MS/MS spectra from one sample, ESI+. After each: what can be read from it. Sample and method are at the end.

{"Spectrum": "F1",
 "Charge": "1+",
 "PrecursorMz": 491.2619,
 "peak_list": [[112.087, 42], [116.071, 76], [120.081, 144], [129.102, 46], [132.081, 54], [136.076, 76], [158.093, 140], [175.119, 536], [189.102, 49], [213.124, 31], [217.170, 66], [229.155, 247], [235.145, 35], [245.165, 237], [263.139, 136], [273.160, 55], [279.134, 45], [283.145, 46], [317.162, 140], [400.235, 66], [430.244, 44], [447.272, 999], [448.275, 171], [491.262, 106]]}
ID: Mass differences fit CO2 to 447.272. C23H35N6O6+; most likely C23H34N6O6 as [M+H]+. No structure assigned. tR 3.1 min.

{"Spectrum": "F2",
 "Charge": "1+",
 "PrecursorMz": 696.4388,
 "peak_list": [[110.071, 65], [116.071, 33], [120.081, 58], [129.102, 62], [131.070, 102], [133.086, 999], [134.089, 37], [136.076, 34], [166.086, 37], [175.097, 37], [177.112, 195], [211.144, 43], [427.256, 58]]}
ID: [M+NH4]+ of C30H62O16; best candidate, uncertain: HO-PEG15-OH, OCCOCCOCCOCCOCCOCCOCCOCCOCCOCCOCCOCCOCCOCCOCCO. tR 3.2 min.
Structure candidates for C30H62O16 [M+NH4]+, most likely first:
- HO-PEG15-OH, OCCOCCOCCOCCOCCOCCOCCOCCOCCOCCOCCOCCOCCOCCOCCO 0.55
- none of these 0.45

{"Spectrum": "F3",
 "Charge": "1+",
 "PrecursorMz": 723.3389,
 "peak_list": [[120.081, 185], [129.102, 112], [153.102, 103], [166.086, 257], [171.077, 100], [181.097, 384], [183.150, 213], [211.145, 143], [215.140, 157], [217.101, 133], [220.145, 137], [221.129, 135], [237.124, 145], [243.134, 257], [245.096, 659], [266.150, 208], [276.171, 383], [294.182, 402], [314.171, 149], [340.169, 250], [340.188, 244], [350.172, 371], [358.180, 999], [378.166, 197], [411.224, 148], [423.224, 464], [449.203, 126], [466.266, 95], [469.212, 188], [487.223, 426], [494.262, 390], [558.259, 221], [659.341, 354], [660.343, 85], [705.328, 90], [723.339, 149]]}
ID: C33H51N6O10S+; most likely C33H50N6O10S as [M+H]+. No structure assigned. tR 2.9 min.

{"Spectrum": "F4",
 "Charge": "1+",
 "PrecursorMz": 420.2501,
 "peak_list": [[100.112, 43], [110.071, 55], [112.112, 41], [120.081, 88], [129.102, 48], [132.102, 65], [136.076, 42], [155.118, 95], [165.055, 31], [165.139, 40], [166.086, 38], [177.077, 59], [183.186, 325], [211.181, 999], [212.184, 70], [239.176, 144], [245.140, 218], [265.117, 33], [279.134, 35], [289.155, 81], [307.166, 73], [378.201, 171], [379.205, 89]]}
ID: Best ion formula, uncertain: C22H34N3O5+. tR 3.3 min.

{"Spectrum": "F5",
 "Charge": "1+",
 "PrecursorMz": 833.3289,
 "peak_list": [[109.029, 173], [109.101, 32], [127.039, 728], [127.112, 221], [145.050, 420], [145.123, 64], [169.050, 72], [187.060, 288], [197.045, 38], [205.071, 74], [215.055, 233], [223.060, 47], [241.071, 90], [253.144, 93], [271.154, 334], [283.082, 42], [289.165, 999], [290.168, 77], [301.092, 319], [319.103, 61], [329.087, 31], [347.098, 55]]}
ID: Small ions: 145.050 C6H9O4+, 127.112 C8H15O+, 127.039 C6H7O3+. tR 3.3 min.

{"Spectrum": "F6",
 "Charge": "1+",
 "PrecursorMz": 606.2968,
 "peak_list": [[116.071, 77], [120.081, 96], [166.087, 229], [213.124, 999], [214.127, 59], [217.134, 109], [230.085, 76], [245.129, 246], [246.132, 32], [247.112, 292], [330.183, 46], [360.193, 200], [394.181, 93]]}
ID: C29H44N5O7S+; most likely C29H43N5O7S as [M+H]+. No structure assigned. tR 3.3 min.

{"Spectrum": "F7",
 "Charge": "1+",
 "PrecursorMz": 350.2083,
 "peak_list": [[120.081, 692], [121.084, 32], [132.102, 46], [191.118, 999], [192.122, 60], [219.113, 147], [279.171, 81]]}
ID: Tentatively Ala-Phe-Leu, CC(C)CC(NC(=O)C(Cc1ccccc1)NC(=O)C(C)N)C(=O)O or a related isomer (C18H27N3O4, [M+H]+). tR 3.1 min.
Structure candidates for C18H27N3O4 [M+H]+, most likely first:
- Ala-Phe-Leu, CC(C)CC(NC(=O)C(Cc1ccccc1)NC(=O)C(C)N)C(=O)O 0.11
- Ala-Phe-Ile, CCC(C)C(NC(=O)C(Cc1ccccc1)NC(=O)C(C)N)C(=O)O 0.06
- none of these 0.83

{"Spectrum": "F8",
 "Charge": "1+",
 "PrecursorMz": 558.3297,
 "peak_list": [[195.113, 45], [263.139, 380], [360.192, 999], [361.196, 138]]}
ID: [M+H]+ of C29H43N5O6; probably CC(C)C(N)C(=O)NC(C(=O)N1CCCC1C(=O)N1CCCC1C(=O)NC(Cc1ccccc1)C(=O)O)C(C)C or a near isomer. Likely class: Polypeptides. tR 3.1 min.
Structure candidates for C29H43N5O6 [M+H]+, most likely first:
- CC(C)C(N)C(=O)NC(C(=O)N1CCCC1C(=O)N1CCCC1C(=O)NC(Cc1ccccc1)C(=O)O)C(C)C 0.78
- none of these 0.22

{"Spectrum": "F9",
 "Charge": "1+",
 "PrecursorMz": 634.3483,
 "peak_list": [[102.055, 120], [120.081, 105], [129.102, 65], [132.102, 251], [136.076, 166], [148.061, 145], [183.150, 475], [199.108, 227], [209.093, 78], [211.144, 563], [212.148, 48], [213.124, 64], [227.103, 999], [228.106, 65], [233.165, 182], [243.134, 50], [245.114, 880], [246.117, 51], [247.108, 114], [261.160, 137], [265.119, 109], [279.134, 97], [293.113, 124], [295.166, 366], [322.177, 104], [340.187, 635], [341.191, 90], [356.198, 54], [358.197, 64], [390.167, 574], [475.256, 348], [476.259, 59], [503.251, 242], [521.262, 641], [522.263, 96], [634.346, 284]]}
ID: Tentatively CCC(C)C(NC(=O)C(Cc1ccc(O)cc1)NC(=O)C(CC(C)C)NC(=O)C1CCCN1C(=O)C(N)CCC(=O)O)C(=O)O or a related isomer (C31H47N5O9, [M+H]+). Likely class: Polypeptides. tR 3.2 min.

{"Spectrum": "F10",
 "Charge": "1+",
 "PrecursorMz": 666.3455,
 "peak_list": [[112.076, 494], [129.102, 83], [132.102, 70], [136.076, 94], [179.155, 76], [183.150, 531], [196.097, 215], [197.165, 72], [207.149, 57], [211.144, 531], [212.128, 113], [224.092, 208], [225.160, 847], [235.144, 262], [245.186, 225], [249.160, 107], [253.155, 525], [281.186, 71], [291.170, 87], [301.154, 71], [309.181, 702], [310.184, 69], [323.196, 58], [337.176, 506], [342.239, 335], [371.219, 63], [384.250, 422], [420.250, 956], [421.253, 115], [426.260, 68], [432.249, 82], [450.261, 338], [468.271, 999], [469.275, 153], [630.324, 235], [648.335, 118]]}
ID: Mass differences fit H2O to 648.335, 2 H2O to 630.324, C12H20O10 to 342.239. Best ion formula, uncertain: C28H49N7NaO10+. This ion alone may not settle the call. tR 3.1 min.

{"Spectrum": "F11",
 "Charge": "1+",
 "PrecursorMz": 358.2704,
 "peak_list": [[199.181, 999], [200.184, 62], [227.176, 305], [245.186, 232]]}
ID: C18H36N3O4+; most likely C18H35N3O4 as [M+H]+. No structure assigned. tR 3.1 min.
Structure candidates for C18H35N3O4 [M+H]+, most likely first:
- Leu-leu-leu, CC(C)CC(N)C(=O)NC(CC(C)C)C(=O)NC(CC(C)C)C(=O)O 0.17
- Ile-Ile-Ile, CCC(C)C(N)C(=O)NC(C(=O)NC(C(=O)O)C(C)CC)C(C)CC 0.03
- none of these 0.80

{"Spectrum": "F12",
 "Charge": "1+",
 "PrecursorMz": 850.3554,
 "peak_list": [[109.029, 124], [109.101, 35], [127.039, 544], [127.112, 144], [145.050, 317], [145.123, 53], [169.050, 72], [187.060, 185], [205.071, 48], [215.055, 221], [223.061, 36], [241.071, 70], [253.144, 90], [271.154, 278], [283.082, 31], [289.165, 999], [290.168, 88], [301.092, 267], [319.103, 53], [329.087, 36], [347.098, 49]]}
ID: Small ions: 145.050 C6H9O4+, 127.112 C8H15O+, 127.039 C6H7O3+. tR 3.3 min.

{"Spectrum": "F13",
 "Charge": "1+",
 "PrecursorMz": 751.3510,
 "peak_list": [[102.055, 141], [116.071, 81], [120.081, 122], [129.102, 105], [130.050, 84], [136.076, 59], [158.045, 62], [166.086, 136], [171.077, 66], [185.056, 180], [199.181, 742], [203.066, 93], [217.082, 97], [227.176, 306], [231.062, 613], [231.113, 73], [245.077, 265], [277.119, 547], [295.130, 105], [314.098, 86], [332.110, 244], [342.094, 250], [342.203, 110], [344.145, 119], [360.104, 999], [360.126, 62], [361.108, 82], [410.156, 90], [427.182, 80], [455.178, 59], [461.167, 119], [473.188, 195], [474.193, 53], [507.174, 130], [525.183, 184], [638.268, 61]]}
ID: C34H51N6O13+; most likely C34H50N6O13 as [M+H]+. No structure assigned. Likely class: Carboxylic acids and derivatives. tR 3.0 min.

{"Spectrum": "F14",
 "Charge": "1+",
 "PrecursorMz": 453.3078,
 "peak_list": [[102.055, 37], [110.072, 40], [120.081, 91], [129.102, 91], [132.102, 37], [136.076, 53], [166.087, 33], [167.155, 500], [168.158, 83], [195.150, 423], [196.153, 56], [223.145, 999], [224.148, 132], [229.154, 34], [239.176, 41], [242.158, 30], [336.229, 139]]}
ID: C23H41N4O5+; most likely C23H40N4O5 as [M+H]+. No structure assigned. tR 3.2 min.

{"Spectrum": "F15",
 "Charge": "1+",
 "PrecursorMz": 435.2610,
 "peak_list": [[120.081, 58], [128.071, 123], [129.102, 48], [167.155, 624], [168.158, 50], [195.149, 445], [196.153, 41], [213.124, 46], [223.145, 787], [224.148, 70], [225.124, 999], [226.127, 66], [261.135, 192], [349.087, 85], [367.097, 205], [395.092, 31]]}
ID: C22H35N4O5+; most likely C22H34N4O5 as [M+H]+. No structure assigned. tR 3.0 min.

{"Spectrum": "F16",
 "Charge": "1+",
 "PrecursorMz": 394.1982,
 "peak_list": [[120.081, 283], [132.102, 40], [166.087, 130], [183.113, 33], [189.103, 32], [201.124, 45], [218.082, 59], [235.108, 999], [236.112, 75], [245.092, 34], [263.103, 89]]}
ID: Tentatively Leu-Phe-Asp, CC(C)CC(N)C(=O)NC(Cc1ccccc1)C(=O)NC(CC(=O)O)C(=O)O or a related isomer (C19H27N3O6, [M+H]+). tR 3.1 min.

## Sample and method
Species: Mycolicibacterium sp. BK557
Instrument: Q Exactive
Preparation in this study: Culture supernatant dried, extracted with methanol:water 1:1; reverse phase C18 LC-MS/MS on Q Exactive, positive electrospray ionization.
This injection: extract: methanol-water (1:1); strain: Mycolicibacterium sp. BK557; method: C18 reverse phase, positive mode, Q Exactive; medium: R2A; material: culture supernatant
Study: Populus trees 153 microbial isolates
Keywords: Populus tree, Plant-microbiome
Accession: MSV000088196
